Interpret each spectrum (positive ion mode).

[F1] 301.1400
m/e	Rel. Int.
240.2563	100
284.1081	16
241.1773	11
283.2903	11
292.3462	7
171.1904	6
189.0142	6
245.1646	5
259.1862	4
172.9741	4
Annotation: Ion formula probably C16H22NaO4+. A better scan would help confirm this. Some main peaks are unassigned, so the spectrum may be mixed. tR 12.8 min.

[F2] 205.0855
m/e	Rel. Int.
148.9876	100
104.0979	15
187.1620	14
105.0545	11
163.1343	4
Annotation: Ion formula probably C12H13O3+. A better scan would help confirm this. Some main peaks are unassigned, so the spectrum may be mixed. tR 12.9 min.

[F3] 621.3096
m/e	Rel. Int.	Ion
621.3096	100	precursor
509.1851	25	C25H35O7P2+
565.2478	16	C29H43O7P2+ (loss of C4H8)
117.0099	15
377.0912	11	C15H23O7P2+
453.1223	9	C21H27O7P2+
279.1142	8	C15H20O3P+
271.2056	7	C19H27O+
535.2369	7	C28H41O6P2+ (loss of C5H10O)
433.1538	6	C19H31O7P2+
Annotation: [M+H]+ of C33H50O7P2; best candidate, uncertain: CC(C)(C)c1ccc(OP2OCC3(CO2)COP(=O)(Oc2ccc(C(C)(C)C)cc2C(C)(C)C)OC3)c(C(C)(C)C)c1. tR 12.9 min.
Candidates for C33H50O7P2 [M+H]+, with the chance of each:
CC(C)(C)c1ccc(OP2OCC3(CO2)COP(=O)(Oc2ccc(C(C)(C)C)cc2C(C)(C)C)OC3)c(C(C)(C)C)c1 55%
other 45%

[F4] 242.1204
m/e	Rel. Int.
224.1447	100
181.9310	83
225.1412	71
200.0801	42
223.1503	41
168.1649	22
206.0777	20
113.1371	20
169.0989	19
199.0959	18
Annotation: Ion formula probably C12H20NO2S+. A better scan would help confirm this. Some main peaks are unassigned, so the spectrum may be mixed. tR 12.9 min.

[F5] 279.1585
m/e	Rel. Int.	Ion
149.0232	100	C8H5O3+
229.9239	15
239.9228	5
239.9026	4
Annotation: Tentatively Dibutyl phthalate, CCCCOC(=O)c1ccccc1C(=O)OCCCC or a related isomer (C16H22O4, [M+H]+). Likely class: Benzene and substituted derivatives. A better scan would help confirm this. tR 13.0 min.
Candidates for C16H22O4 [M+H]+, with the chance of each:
Dibutyl phthalate, CCCCOC(=O)c1ccccc1C(=O)OCCCC 42%
Octyl hydrogen phthalate, CCCCCCCCOC(=O)c1ccccc1C(=O)O 5%
Diisobutyl phthalate, CC(C)COC(=O)c1ccccc1C(=O)OCC(C)C 4%
other 49%

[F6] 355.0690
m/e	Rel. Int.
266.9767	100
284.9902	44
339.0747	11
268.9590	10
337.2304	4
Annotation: Reads as inorganic or metal-containing ion. A better scan would help confirm this. tR 13.0 min.

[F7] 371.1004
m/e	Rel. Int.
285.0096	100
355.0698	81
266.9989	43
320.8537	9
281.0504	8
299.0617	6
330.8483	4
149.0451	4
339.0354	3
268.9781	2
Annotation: Reads as siloxane background ion. A better scan would help confirm this. tR 13.1 min.

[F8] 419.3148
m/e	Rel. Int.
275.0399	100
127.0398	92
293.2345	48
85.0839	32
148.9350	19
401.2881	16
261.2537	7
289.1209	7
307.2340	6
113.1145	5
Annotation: The ion is C26H43O4+. A better scan would help confirm this. Some main peaks are unassigned, so the spectrum may be mixed. tR 13.2 min.

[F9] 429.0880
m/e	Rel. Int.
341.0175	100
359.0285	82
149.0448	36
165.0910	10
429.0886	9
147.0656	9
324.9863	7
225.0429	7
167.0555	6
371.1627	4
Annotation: Reads as siloxane background ion. tR 13.2 min.

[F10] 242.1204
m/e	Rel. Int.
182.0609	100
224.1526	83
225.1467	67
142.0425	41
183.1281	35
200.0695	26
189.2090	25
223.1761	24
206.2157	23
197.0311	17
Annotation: Ion formula probably C12H20NO2S+. A better scan would help confirm this. Some main peaks are unassigned, so the spectrum may be mixed. tR 13.3 min.

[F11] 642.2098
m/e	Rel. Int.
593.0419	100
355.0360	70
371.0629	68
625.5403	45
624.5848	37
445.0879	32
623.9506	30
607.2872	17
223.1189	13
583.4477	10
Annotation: Reads as siloxane background ion. A better scan would help confirm this. tR 13.3 min.

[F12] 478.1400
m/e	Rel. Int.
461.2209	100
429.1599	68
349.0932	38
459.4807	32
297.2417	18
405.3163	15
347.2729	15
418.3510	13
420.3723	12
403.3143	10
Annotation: Reads as siloxane background ion. A better scan would help confirm this. tR 13.3 min.

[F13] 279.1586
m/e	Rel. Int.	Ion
149.0233	100	C8H5O3+
229.9237	23
239.9216	9
249.9041	3
239.9006	3
279.1548	3
Annotation: Likely formula C16H22O4 ([M+H]+, ion C16H23O4+). Likely class: Benzene and substituted derivatives. tR 13.3 min.
Candidates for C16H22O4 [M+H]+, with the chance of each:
Dibutyl phthalate, CCCCOC(=O)c1ccccc1C(=O)OCCCC 30%
Diisobutyl phthalate, CC(C)COC(=O)c1ccccc1C(=O)OCC(C)C 8%
MEHP, CCCCC(CC)COC(=O)c1ccccc1C(=O)O 5%
Octyl hydrogen phthalate, CCCCCCCCOC(=O)c1ccccc1C(=O)O 5%
other 52%

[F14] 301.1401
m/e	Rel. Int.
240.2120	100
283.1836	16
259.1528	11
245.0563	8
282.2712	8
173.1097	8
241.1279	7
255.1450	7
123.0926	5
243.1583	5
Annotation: The ion is C16H22NaO4+. Another ion of the same compound would help confirm this. Some main peaks are unassigned, so the spectrum may be mixed. tR 13.4 min.

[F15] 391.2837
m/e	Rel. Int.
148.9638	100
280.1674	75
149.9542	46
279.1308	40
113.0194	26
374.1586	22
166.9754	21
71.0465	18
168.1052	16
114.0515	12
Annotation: Ion formula probably C24H39O4+. A better scan would help confirm this. Some main peaks are unassigned, so the spectrum may be mixed. tR 13.5 min.

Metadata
Sample origin: Homo sapiens
MS platform: LTQ Velos ETD
Material: blood plasma
Method: LC-MS/MS lipidomics, positive mode
Clinical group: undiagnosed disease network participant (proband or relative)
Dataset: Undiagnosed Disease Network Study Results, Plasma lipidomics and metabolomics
